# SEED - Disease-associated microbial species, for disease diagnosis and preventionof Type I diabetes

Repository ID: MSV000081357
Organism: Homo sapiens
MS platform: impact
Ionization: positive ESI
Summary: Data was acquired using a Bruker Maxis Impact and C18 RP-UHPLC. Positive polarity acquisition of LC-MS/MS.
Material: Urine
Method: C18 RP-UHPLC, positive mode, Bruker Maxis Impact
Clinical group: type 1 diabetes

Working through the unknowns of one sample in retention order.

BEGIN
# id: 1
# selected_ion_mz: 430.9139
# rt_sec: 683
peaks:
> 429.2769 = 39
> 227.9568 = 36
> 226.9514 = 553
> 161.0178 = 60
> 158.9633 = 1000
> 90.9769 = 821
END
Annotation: Likely salt cluster ion: C6H6O12Na7+. (p = 0.84)

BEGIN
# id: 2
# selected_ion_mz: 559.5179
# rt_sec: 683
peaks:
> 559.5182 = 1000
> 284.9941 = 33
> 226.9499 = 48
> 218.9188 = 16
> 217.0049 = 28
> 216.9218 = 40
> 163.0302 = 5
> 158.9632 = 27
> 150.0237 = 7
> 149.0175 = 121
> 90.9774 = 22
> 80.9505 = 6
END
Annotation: Likely inorganic or metal-containing ion. This scan alone may not settle the call. (p = 0.75)

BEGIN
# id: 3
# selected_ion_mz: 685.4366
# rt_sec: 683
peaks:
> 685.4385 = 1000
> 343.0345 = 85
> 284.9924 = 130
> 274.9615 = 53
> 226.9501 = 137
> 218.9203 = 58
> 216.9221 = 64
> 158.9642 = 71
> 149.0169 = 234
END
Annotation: Ion formula probably C42H63NaO4P+. This ion alone may not settle the call.
